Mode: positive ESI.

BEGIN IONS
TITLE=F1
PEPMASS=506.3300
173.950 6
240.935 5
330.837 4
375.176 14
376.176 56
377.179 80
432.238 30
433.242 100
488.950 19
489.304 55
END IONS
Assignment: Best ion formula, uncertain: C29H47NO4P+. What was isolated is the M+2 isotope of that ion. tR 337 s.

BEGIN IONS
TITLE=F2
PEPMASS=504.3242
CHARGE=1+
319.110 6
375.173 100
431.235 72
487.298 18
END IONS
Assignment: Best ion formula, uncertain: C29H47NO4P+. tR 348 s.
Annotated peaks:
  m/z 319.110 C17H20O4P+
  m/z 375.173 C21H28O4P+
  m/z 431.235 C25H36O4P+ (C4H11N lost)
  m/z 487.298 C29H44O4P+ (NH3 lost)
Structure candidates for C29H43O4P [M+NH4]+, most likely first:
  CC(C)(C)c1cc2c(c(C(C)(C)C)c1)OP(=O)(O)Oc1c(cc(C(C)(C)C)cc1C(C)(C)C)C2, p=47%
  other, p=53%

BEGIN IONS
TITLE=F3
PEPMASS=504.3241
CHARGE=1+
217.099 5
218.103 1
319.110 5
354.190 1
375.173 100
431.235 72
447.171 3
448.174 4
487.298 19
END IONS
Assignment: Best ion formula, uncertain: C29H47NO4P+. tR 318 s.
Annotated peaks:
  m/z 217.099 C10H18O3P+
  m/z 319.110 C17H20O4P+
  m/z 375.173 C21H28O4P+
  m/z 431.235 C25H36O4P+ (C4H11N lost)
  m/z 487.298 C29H44O4P+ (NH3 lost)
Structure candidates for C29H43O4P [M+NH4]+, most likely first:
  CC(C)(C)c1cc2c(c(C(C)(C)C)c1)OP(=O)(O)Oc1c(cc(C(C)(C)C)cc1C(C)(C)C)C2, p=47%
  other, p=53%

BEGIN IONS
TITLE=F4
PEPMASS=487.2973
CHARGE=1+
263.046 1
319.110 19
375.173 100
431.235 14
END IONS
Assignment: [M+H]+ of C29H43O4P; best candidate, uncertain: CC(C)(C)c1cc2c(c(C(C)(C)C)c1)OP(=O)(O)Oc1c(cc(C(C)(C)C)cc1C(C)(C)C)C2. tR 308 s.
Annotated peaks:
  m/z 319.110 C17H20O4P+
  m/z 375.173 C21H28O4P+
  m/z 431.235 C25H36O4P+ (C4H8 lost)
Structure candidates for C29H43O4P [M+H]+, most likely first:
  CC(C)(C)c1cc2c(c(C(C)(C)C)c1)OP(=O)(O)Oc1c(cc(C(C)(C)C)cc1C(C)(C)C)C2, p=54%
  CC(C)(C)c1ccc2c(C(C)(C)C)c1Cc1c(C(C)(C)C)ccc(c1C(C)(C)C)OP(=O)(O)O2, p=4%
  COP1(=O)Oc2c(cc(C(C)(C)C)cc2C(C)(C)C)-c2cc(C(C)(C)C)cc(C(C)(C)C)c2O1, p=4%
  CC(C)(C)c1cc2c(c(C(C)(C)C)c1)Cc1c(cc(C(C)(C)C)cc1C(C)(C)C)OP(=O)(O)O2, p=4%
  other, p=34%

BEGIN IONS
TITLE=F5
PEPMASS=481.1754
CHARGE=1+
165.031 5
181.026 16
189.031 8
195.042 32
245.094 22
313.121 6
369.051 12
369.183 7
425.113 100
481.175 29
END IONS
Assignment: Mass differences fit C4H8 to 425.113. Ranked ion formulas (unconfirmed): C20H35O9P2+ (score 0.46, explains 100%); C25H31NaO6P+ (score 0.21, explains 100%). tR 314 s.

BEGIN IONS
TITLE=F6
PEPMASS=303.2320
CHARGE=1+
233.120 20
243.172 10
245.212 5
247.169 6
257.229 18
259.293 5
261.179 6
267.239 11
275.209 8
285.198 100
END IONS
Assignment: Best ion formula, uncertain: C20H31O2+. Some main peaks are unassigned, so the spectrum may be mixed. tR 366 s.

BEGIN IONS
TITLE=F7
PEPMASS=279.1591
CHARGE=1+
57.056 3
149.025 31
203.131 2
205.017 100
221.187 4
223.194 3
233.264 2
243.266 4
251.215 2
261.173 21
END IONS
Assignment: Ion formula C16H23O4+; adduct and structure open. A better scan would help confirm this. Some main peaks are unassigned, so the spectrum may be mixed. tR 350 s.

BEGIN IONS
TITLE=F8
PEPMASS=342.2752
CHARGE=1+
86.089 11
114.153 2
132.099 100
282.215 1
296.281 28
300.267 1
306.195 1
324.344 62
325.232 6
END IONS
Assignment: Ion formula C18H36N3O3+; adduct and structure open. A better scan would help confirm this. tR 365 s.

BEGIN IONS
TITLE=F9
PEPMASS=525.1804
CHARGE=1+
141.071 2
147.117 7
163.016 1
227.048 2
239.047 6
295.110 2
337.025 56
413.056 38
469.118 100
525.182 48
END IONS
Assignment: Best ion formula, uncertain: C25H35O8P2+. tR 311 s.
Annotated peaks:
  m/z 147.117 C11H15+
  m/z 239.047 C11H12O4P+
  m/z 337.025 C11H15O8P2+
  m/z 413.056 C17H19O8P2+
  m/z 469.118 C21H27O8P2+ (C4H8 lost)
  m/z 525.182 precursor
Structure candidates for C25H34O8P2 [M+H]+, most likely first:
  CC(C)(C)c1ccc(OP2(=O)OCC3(COP(=O)(Oc4ccccc4)OC3)CO2)c(C(C)(C)C)c1 (in silico), p=13%
  other, p=87%

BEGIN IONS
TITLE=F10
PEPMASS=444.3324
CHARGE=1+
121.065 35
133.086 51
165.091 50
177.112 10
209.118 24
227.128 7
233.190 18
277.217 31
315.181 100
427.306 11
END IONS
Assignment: [M+NH4]+ of C24H42O6, probably CC(C)(C)CC(C)(C)c1ccc(OCCOCCOCCOCCOCCO)cc1. Likely class: Benzene and substituted derivatives. tR 361 s.
Annotated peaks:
  m/z 121.065 C8H9O+
  m/z 165.091 C10H13O2+
  m/z 209.118 C12H17O3+
  m/z 227.128 C12H19O4+
  m/z 233.190 C16H25O+ from *CCOc1ccc(C(C)(C)CC(C)(C)C)cc1
  m/z 315.181 C16H27O6+ from *c1ccc(OCCOCCOCCOCCOCCO)cc1
  m/z 427.306 C24H43O6+ (NH3 lost)
Structure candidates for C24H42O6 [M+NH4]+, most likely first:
  CC(C)(C)CC(C)(C)c1ccc(OCCOCCOCCOCCOCCO)cc1, p=71%
  CCCCCC(C)(C)c1ccc(OCCOCCOCCOCCOCCO)cc1, p=4%
  other, p=25%

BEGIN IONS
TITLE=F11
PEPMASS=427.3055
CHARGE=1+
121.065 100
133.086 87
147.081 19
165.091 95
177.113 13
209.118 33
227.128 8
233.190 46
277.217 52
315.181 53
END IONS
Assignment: [M+H]+ of C24H42O6; best candidate, uncertain: CC(C)(C)CC(C)(C)c1ccc(OCCOCCOCCOCCOCCO)cc1. tR 363 s.
Annotated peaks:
  m/z 121.065 C8H9O+
  m/z 147.081 C10H11O+
  m/z 165.091 C10H13O2+
  m/z 209.118 C12H17O3+
  m/z 227.128 C12H19O4+
  m/z 233.190 C16H25O+
  m/z 277.217 C18H29O2+
  m/z 315.181 C16H27O6+
Structure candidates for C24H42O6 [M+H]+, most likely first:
  CC(C)(C)CC(C)(C)c1ccc(OCCOCCOCCOCCOCCO)cc1, p=69%
  CCCCCC(C)(C)c1ccc(OCCOCCOCCOCCOCCO)cc1, p=4%
  other, p=27%

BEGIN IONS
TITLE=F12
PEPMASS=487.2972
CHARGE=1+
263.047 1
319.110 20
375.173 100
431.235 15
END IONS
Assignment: [M+H]+ of C29H43O4P; best candidate, uncertain: CC(C)(C)c1cc2c(c(C(C)(C)C)c1)OP(=O)(O)Oc1c(cc(C(C)(C)C)cc1C(C)(C)C)C2. tR 331 s.
Annotated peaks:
  m/z 319.110 C17H20O4P+
  m/z 375.173 C21H28O4P+
  m/z 431.235 C25H36O4P+ (C4H8 lost)
Structure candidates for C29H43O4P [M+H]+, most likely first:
  CC(C)(C)c1cc2c(c(C(C)(C)C)c1)OP(=O)(O)Oc1c(cc(C(C)(C)C)cc1C(C)(C)C)C2, p=54%
  CC(C)(C)c1ccc2c(C(C)(C)C)c1Cc1c(C(C)(C)C)ccc(c1C(C)(C)C)OP(=O)(O)O2, p=4%
  COP1(=O)Oc2c(cc(C(C)(C)C)cc2C(C)(C)C)-c2cc(C(C)(C)C)cc(C(C)(C)C)c2O1, p=4%
  CC(C)(C)c1cc2c(c(C(C)(C)C)c1)Cc1c(cc(C(C)(C)C)cc1C(C)(C)C)OP(=O)(O)O2, p=4%
  other, p=34%

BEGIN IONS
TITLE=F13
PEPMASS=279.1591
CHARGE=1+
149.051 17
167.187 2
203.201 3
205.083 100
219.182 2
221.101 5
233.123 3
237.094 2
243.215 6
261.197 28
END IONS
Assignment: Best ion formula, uncertain: C16H23O4+. A better scan would help confirm this. Some main peaks are unassigned, so the spectrum may be mixed. tR 328 s.

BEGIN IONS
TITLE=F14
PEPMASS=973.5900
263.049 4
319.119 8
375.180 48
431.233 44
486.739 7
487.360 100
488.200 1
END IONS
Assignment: Best ion formula, uncertain: C58H87O8P2+. A better scan would help confirm this. tR 354 s.

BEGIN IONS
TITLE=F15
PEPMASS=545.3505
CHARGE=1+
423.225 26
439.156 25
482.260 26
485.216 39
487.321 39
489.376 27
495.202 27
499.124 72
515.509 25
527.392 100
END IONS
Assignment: Best ion formula, uncertain: C31H50N2O4P+. Another ion of the same compound would help confirm this. Some main peaks are unassigned, so the spectrum may be mixed. tR 348 s.

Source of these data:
Acquired on: LTQ Velos ETD
This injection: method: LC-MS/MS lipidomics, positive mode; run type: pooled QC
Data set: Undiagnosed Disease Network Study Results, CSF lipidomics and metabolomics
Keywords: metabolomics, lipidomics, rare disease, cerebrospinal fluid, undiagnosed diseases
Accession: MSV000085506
